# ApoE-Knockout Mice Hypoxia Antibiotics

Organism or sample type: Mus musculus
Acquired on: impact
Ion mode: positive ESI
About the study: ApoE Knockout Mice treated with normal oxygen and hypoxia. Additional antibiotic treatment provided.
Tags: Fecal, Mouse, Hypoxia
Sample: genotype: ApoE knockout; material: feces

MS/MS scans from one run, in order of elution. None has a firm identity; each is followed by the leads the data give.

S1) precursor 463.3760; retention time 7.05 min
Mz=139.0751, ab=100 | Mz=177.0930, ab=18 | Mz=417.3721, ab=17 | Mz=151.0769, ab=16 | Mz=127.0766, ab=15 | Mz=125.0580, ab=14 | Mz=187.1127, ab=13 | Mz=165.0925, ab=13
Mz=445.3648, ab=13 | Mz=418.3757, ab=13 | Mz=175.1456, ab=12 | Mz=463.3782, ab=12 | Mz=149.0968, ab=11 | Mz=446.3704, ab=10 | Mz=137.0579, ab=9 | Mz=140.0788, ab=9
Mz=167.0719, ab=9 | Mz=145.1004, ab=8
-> Tentative composition C29H51O4+.

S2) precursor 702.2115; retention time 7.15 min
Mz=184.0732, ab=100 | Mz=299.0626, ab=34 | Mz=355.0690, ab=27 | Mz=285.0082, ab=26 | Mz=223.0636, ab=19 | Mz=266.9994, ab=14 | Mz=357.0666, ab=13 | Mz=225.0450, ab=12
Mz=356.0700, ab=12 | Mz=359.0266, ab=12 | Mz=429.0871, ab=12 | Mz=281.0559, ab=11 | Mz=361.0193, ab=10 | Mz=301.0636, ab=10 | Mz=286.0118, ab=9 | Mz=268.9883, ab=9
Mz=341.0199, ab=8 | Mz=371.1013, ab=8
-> Reads as siloxane background ion. Confidence 0.95.

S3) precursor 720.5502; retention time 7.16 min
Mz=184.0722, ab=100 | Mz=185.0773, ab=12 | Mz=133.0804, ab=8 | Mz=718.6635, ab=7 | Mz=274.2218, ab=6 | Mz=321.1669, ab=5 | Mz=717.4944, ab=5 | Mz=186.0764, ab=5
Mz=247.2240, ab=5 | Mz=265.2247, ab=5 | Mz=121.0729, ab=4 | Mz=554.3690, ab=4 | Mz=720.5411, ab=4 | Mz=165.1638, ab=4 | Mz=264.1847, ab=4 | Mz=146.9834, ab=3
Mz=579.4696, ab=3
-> Probably PC 31:0, C39H78NO8P, as [M+H]+. This scan alone may not settle the call. Confidence 0.75.
Peak assignments: 165.1638 C12H21+; 184.0722 C5H15NO4P+
